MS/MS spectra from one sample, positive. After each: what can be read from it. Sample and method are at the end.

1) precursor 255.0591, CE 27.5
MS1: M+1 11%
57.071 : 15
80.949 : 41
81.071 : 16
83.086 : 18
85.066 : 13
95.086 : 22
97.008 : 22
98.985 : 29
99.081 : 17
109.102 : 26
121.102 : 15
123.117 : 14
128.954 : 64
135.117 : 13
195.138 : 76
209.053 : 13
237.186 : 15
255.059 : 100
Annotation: Precursor loses CH2O2 to 209.053. tR 524 s.

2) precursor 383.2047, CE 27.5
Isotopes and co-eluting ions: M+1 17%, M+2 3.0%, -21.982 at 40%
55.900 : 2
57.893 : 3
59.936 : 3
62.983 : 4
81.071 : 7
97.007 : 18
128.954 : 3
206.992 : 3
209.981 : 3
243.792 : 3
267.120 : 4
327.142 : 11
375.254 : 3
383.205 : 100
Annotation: Best ion formula, uncertain: C18H32NaO7+. tR 526 s.

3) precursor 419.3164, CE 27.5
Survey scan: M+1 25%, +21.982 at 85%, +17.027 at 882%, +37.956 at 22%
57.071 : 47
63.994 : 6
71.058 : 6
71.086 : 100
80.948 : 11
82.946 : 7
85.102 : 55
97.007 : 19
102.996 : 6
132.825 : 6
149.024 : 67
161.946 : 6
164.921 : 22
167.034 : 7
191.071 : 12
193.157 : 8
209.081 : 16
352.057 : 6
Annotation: Formula candidates: C26H43O4+ (49% of fragment height). The first would be C26H42O4 as [M+H]+. Assuming C26H43O4+: main product ions: 209.081 C11H13O4+, 191.071 C11H11O3+, 167.034 C8H7O4+, 149.024 C8H5O3+, 85.102 C6H13+, 71.086 C5H11+, 57.071 C4H9+. tR 527 s.

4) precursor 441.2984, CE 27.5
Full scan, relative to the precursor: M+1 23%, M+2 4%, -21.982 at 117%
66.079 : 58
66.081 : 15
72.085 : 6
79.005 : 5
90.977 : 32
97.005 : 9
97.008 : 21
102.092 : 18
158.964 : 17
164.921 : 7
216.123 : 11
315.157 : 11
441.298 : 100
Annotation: The ion is C26H42NaO4+. This scan alone may not settle the call. Much of the strong signal is not assigned to this ion. tR 527 s.

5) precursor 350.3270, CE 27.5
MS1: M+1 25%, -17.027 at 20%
50.897 : 7
60.906 : 7
71.086 : 14 C5H11+
80.949 : 8
85.102 : 9 C6H13+
89.060 : 82
97.008 : 27
112.964 : 7
128.954 : 10
133.086 : 11
149.117 : 9 C7H17O3+
151.097 : 100 C6H15O4+
154.065 : 7
164.921 : 39
179.045 : 8
271.743 : 8
276.260 : 7
304.260 : 10
Annotation: C19H44NO4+; most likely C19H40O4 as [M+NH4]+. No structure assigned. tR 527 s.
Candidates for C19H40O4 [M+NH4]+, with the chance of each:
2-[2-(2-tridecoxyethoxy)ethoxy]ethanol, CCCCCCCCCCCCCOCCOCCOCCO (0.49)
2-[2-(2-tridecan-2-yloxyethoxy)ethoxy]ethanol, CCCCCCCCCCCC(C)OCCOCCOCCO (0.05)
none of these (0.46)

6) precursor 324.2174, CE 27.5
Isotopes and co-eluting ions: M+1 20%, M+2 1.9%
50.916 : 6
57.071 : 22 C4H9+
59.050 : 14 C3H7O+
80.949 : 20
87.045 : 8 C4H7O2+
89.060 : 10
97.008 : 36
101.060 : 35 C5H9O2+
101.097 : 11 C6H13O+
108.915 : 9
115.076 : 15 C6H11O2+
149.024 : 100 C8H5O3+
191.071 : 10
205.086 : 11
209.081 : 22 C11H13O4+
235.967 : 8
297.927 : 8
Annotation: C18H30NO4+; most likely C18H26O4 as [M+NH4]+. No structure assigned. tR 528 s.
Candidates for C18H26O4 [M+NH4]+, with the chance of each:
2-O-heptyl 1-O-propyl benzene-1,2-dicarboxylate, CCCCCCCOC(=O)c1ccccc1C(=O)OCCC (0.16)
CCCOC(=O)c1ccccc1C(=O)OC(C(C)C)C(C)C (0.06)
4-O-heptyl 1-O-propyl benzene-1,4-dicarboxylate, CCCCCCCOC(=O)c1ccc(C(=O)OCCC)cc1 (0.05)
3-O-heptyl 1-O-propyl benzene-1,3-dicarboxylate, CCCCCCCOC(=O)c1cccc(C(=O)OCCC)c1 (0.03)
none of these (0.70)

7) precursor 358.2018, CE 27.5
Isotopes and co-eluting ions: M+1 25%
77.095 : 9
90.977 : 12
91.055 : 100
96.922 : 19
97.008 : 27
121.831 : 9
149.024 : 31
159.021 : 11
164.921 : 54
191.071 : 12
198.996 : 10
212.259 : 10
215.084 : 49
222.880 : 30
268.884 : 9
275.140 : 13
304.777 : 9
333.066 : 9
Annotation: Best ion formula, uncertain: C21H28NO4+. This spectrum alone may not be enough to confirm it. Much of the strong signal is not assigned to this ion. tR 528 s.

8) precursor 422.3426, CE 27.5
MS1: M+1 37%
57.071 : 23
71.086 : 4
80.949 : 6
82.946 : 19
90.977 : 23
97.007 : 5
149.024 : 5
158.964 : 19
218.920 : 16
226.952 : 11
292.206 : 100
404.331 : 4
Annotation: Formula candidates: C29H44NO+ (26% of fragment height). The first would be C29H43NO as [M+H]+. Assuming C29H44NO+: fragments: 292.206 C21H26N+, 71.086 C5H11+, 57.071 C4H9+. tR 529 s.

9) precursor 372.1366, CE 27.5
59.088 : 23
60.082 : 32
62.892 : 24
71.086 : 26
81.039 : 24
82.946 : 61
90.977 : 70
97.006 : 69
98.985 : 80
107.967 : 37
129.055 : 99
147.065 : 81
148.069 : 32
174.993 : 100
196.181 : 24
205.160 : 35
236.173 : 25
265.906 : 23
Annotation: Low-mass fragments fit 129.055 C6H9O3+, 71.086 C5H11+. The spectrum may be mixed. tR 530 s.

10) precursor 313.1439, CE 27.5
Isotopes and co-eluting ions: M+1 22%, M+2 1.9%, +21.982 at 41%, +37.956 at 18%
57.071 : 3
59.050 : 4
91.055 : 100 C7H7+
149.024 : 30 C8H5O3+
159.021 : 11
191.071 : 4 C11H11O3+
209.081 : 6 C11H13O4+
215.084 : 13
219.079 : 3
275.141 : 4
Annotation: [M+H]+ of C19H20O4; probably Benzyl butyl phthalate, CCCCOC(=O)c1ccccc1C(=O)OCc1ccccc1 or a near isomer. tR 531 s.
Candidates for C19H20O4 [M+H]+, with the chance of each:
Benzyl butyl phthalate, CCCCOC(=O)c1ccccc1C(=O)OCc1ccccc1 (0.83)
none of these (0.17)

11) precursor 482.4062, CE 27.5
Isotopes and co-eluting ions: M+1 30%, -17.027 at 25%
66.004 : 22
66.006 : 38
85.102 : 6 C6H13+
89.060 : 100
90.977 : 7
97.006 : 18
107.071 : 12 C4H11O3+
133.086 : 92
149.118 : 11 C7H17O3+
177.112 : 28
218.921 : 7
220.936 : 10
226.217 : 8 C14H28NO+
282.280 : 7
283.176 : 30 C12H27O7+
283.283 : 7
306.853 : 7
441.300 : 7
Annotation: C25H56NO7+; most likely C25H52O7 as [M+NH4]+. No structure assigned. tR 532 s.
Candidates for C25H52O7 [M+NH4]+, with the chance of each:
CCCCCCCCCCCCCOCCOCCOCCOCCOCCOCCO (0.27)
CCCCCCCCCCCC(C)OCCOCCOCCOCCOCCOCCO (in silico) (0.08)
none of these (0.65)

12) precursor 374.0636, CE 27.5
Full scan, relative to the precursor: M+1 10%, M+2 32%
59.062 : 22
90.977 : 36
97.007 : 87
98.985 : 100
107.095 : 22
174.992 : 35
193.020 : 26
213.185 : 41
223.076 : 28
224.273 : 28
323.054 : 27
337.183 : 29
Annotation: Likely inorganic or metal-containing ion. This scan alone may not settle the call. tR 532 s.

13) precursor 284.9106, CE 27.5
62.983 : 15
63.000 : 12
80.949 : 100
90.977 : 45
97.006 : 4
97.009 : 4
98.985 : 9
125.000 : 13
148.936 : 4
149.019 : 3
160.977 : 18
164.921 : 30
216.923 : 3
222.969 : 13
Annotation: Likely inorganic or metal-containing ion. The spectrum may be mixed. tR 533 s.

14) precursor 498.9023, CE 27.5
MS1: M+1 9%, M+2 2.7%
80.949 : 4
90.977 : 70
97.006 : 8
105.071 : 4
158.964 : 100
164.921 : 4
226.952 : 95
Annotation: Probably not a sample metabolite as such: salt cluster ion, C7H3O10F6Na6+. tR 533 s.

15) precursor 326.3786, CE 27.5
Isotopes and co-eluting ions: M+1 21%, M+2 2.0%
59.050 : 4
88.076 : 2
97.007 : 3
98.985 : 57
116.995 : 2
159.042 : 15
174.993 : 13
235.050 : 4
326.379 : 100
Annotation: Best ion formula, uncertain: C22H48N+. tR 534 s.

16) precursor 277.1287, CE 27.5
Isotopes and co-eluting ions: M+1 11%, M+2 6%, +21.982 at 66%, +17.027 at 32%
80.949 : 11
82.946 : 8
90.977 : 4
97.007 : 5
129.019 : 5 C5H5O4+
133.050 : 7 C5H9O4+
157.050 : 100 C7H9O4+
217.108 : 6 C10H17O5+
Annotation: [M+H]+ of C12H20O7, probably Triethyl citrate, CCOC(=O)CC(O)(CC(=O)OCC)C(=O)OCC. tR 535 s.
Candidates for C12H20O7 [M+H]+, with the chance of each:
Triethyl citrate, CCOC(=O)CC(O)(CC(=O)OCC)C(=O)OCC (0.88)
none of these (0.12)

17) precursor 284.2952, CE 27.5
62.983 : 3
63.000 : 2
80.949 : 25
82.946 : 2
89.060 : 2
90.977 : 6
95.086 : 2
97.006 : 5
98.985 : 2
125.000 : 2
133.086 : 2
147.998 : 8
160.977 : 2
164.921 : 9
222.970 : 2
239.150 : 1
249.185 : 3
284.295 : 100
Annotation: Best ion formula, uncertain: C18H38NO+. This spectrum alone may not be enough to confirm it. The spectrum may be mixed. tR 535 s.

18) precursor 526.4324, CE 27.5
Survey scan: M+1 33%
80.949 : 7
85.102 : 6 C6H13+
87.045 : 7 C4H7O2+
89.060 : 81
90.094 : 5
90.977 : 6
97.006 : 16
128.954 : 35
133.086 : 100
149.117 : 6 C7H17O3+
177.113 : 21
216.924 : 12
264.929 : 9
283.175 : 6
299.306 : 10
300.772 : 6
327.202 : 11 C14H31O8+
484.930 : 6
Annotation: Best ion formula, uncertain: C27H60NO8+. This spectrum alone may not be enough to confirm it. tR 535 s.
Candidates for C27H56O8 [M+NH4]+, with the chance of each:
CCCCCCCCCCCCCOCCOCCOCCOCCOCCOCCOCCO (0.28)
CC(C)CCCCCCCCCCOCCOCCOCCOCCOCCOCCOCCO (0.03)
none of these (0.69)

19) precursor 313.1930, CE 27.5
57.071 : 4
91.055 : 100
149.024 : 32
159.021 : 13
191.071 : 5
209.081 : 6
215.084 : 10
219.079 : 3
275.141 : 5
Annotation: Low-mass fragments fit 91.055 C7H7+. Possible markers: 91.055 (benzyl or tropylium). Formula candidates: C17H30O3P+ (57% of fragment height). The spectrum may be mixed. tR 535 s.

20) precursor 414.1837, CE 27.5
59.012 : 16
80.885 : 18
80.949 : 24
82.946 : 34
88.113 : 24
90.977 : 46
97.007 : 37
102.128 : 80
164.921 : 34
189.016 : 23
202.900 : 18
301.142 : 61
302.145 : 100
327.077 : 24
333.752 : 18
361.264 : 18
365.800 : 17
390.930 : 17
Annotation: Low-mass fragments fit 102.128 C6H16N+, 88.113 C5H14N+. The spectrum may be mixed. tR 535 s.

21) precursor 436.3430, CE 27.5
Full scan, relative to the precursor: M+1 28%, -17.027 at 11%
57.071 : 18 C4H9+
71.086 : 30 C5H11+
96.922 : 9
97.007 : 5
113.133 : 4
128.954 : 4
149.024 : 100 C8H5O3+
164.921 : 16
167.034 : 29 C8H7O4+
191.071 : 13 C11H11O3+
209.081 : 24 C11H13O4+
232.908 : 30
300.896 : 5
Annotation: Tentatively Diisononyl phthalate, CC(C)CCCCCCOC(=O)c1ccccc1C(=O)OCCCCCCC(C)C or a related isomer (C26H42O4, [M+NH4]+). tR 536 s.
Candidates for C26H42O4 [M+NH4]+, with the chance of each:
Diisononyl phthalate, CC(C)CCCCCCOC(=O)c1ccccc1C(=O)OCCCCCCC(C)C (0.27)
3-O-pentadecyl 1-O-propyl benzene-1,3-dicarboxylate, CCCCCCCCCCCCCCCOC(=O)c1cccc(C(=O)OCCC)c1 (0.03)
Dinonyl phthalate, CCCCCCCCCOC(=O)c1ccccc1C(=O)OCCCCCCCCC (0.03)
Octyl decyl phthalate, CCCCCCCCCCOC(=O)c1ccccc1C(=O)OCCCCCCCC (0.03)
none of these (0.64)

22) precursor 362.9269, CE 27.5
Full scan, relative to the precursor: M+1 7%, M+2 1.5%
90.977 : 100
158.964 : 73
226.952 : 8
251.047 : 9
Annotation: Probably not a sample metabolite as such: salt cluster ion, C5H5O10Na6+. tR 536 s.

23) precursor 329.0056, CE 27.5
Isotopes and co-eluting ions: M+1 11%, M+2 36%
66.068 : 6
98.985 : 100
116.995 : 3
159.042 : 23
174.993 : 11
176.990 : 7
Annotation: Best ion formula, uncertain: C9H19Cl3O4P+. The selected precursor is its M+2 isotope peak. tR 536 s.

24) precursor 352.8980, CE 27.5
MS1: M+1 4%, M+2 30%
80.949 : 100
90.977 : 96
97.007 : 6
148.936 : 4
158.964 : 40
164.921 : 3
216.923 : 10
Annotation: Likely inorganic or metal-containing ion. tR 536 s.

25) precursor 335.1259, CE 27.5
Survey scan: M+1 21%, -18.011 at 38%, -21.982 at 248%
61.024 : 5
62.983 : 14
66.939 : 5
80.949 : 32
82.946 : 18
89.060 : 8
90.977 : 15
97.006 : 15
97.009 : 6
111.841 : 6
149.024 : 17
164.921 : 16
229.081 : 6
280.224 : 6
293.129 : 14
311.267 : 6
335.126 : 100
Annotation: The ion is C19H20NaO4+. This ion alone may not settle the call. tR 537 s.

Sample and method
Organism: Homo sapiens
MS platform: Thermo Q Exactive Orbitrap
This injection: material: Adipocyte spheroids; strain: TERT-hWA; extract: hexane phase; time: day 19; treatment: adipogenic differentiation cocktail; method: hexane phase; reversed phase C18; positive mode
Study: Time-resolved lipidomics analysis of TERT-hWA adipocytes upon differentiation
